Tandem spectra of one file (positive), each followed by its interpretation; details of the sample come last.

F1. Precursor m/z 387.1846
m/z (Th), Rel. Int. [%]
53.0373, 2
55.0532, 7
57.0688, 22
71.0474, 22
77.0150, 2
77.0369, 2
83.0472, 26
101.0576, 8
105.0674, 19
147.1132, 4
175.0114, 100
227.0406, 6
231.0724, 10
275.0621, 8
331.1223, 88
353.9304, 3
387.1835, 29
Tentative composition C19H31O6S+. Another ion of the same compound would help confirm this. Much of the strong signal is not assigned to this ion. It comes off at 6.7 min.

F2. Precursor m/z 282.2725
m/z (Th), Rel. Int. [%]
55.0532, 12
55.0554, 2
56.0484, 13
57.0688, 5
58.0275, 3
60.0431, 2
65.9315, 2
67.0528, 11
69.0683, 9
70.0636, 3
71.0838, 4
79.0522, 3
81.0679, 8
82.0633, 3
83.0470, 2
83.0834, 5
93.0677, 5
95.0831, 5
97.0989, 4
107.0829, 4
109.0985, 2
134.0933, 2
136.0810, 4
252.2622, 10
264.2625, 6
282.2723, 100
Mass differences fit H2O to 264.2625, CH2O to 252.2622. Fragments with one fitting formula: 70.0636 C4H8N+, 69.0683 C5H9+, 60.0431 C2H6NO+, 58.0275 C2H4NO+, 57.0688 C4H9+, 56.0484 C3H6N+, 55.0554 C4H7+, 55.0532 C4H7+. Commonly read as 70.0636 (proline immonium), though other structures fit. It comes off at 6.8 min.

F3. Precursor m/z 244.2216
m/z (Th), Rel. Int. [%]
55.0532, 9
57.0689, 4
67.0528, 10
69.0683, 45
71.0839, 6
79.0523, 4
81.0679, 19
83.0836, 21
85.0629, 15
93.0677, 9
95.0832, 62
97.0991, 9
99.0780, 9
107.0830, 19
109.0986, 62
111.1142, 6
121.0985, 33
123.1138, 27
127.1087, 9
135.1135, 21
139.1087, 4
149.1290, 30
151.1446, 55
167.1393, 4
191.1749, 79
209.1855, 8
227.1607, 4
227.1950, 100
Mass differences fit NH3 to 227.1950. It comes off at 6.8 min.

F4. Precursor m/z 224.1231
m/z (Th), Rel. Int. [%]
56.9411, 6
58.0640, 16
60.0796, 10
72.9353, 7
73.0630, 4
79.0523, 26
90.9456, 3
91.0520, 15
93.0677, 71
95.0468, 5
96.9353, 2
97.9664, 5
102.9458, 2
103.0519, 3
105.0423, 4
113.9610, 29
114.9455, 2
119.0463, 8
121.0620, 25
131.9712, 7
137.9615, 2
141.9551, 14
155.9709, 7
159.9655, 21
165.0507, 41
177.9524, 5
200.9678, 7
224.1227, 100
Mass differences fit C3H9N to 165.0507. Fragments with one fitting formula: 60.0796 C3H10N+, 58.0640 C3H8N+. It comes off at 6.9 min.

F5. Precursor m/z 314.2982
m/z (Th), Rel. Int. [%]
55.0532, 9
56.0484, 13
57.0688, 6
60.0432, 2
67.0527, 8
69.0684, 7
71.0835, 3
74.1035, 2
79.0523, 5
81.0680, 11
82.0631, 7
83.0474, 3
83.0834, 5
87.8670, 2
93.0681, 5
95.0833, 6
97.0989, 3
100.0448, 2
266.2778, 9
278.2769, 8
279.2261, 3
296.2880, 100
Mass differences fit H2O to 296.2880. Fragments with one fitting formula: 69.0684 C5H9+, 57.0688 C4H9+, 56.0484 C3H6N+, 55.0532 C4H7+. It comes off at 6.9 min.

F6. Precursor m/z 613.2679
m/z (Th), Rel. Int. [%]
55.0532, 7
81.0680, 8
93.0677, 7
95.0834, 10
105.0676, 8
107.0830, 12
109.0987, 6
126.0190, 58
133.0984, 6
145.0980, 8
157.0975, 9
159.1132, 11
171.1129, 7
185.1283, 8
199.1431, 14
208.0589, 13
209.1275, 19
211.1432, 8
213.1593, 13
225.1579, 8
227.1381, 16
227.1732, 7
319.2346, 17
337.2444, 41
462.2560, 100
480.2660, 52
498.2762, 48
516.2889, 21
Fragments with one fitting formula: 126.0190 C5H4NO3+, 55.0532 C4H7+. It comes off at 6.9 min.

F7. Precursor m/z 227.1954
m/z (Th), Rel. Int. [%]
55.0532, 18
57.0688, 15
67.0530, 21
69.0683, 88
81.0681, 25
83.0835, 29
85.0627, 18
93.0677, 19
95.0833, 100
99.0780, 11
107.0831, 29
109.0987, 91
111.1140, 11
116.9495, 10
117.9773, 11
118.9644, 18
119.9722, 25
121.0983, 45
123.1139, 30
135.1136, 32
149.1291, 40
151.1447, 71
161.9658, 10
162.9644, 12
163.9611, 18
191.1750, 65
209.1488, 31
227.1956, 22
Mass differences fit 2 H2O to 191.1750. It comes off at 6.9 min.

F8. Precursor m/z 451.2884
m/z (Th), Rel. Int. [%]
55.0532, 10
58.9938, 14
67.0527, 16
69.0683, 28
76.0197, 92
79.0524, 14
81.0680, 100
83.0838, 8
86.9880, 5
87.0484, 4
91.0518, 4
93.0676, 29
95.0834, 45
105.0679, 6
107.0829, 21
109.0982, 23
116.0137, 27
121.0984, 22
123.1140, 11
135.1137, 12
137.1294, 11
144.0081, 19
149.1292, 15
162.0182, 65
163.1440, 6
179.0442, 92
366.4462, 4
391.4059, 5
Fragments with one fitting formula: 69.0683 C5H9+, 55.0532 C4H7+. It comes off at 7.0 min.

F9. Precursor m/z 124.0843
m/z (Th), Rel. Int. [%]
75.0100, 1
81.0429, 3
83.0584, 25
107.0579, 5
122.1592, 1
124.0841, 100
C4H11N3Na+; most likely C4H11N3 as [M+Na]+. No structure assigned. Estimated probability 0.78. It comes off at 7.0 min.
Annotated peaks: 81.0429 = C2H6N2Na+ (C2H5N lost); 83.0584 = C2H8N2Na+ (C2H3N lost); 107.0579 = C4H8N2Na+ (NH3 lost); 124.0841 = precursor

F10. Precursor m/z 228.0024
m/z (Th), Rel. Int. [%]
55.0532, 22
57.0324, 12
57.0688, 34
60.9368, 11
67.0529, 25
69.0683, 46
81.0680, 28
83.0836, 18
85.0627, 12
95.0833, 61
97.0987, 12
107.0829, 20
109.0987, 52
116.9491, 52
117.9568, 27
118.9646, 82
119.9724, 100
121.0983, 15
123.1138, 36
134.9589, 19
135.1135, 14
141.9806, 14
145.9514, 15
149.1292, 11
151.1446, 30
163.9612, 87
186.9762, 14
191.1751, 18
Reads as inorganic or metal-containing ion. Estimated probability 0.80. It comes off at 7.0 min.

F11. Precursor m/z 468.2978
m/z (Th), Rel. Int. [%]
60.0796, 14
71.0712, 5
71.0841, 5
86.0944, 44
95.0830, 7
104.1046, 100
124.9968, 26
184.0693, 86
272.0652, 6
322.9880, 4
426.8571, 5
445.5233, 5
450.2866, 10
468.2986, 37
Mass differences fit H2O to 450.2866. Fragments with one fitting formula: 71.0841 C5H11+, 60.0796 C3H10N+. It comes off at 7.1 min.

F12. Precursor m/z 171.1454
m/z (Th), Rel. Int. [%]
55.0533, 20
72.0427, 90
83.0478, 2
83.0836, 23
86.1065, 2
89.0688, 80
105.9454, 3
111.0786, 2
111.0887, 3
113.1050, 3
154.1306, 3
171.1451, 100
Not annotated. It comes off at 7.1 min.

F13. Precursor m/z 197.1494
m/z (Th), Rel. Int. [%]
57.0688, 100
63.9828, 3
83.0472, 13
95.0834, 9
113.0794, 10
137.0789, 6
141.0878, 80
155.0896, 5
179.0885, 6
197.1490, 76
Mass differences fit C4H8 to 141.0878. Fragments with one fitting formula: 57.0688 C4H9+. It comes off at 7.1 min.

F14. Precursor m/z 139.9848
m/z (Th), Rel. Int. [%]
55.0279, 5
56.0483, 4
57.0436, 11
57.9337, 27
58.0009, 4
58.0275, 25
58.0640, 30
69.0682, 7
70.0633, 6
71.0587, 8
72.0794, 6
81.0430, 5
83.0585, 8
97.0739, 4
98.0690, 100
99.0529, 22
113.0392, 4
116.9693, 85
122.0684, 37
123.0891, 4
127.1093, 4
Reads as inorganic or metal-containing ion. A better scan would help confirm this. Estimated probability 0.69. It comes off at 7.1 min.

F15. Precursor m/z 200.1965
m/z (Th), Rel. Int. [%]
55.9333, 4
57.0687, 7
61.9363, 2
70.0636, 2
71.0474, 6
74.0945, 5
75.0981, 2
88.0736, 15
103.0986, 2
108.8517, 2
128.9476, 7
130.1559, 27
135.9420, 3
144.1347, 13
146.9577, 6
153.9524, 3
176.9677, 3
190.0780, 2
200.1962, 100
Mass differences fit C4H8 to 144.1347. It comes off at 7.1 min.

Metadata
Organism or sample type: Mus musculus
Instrument: Q Exactive
Study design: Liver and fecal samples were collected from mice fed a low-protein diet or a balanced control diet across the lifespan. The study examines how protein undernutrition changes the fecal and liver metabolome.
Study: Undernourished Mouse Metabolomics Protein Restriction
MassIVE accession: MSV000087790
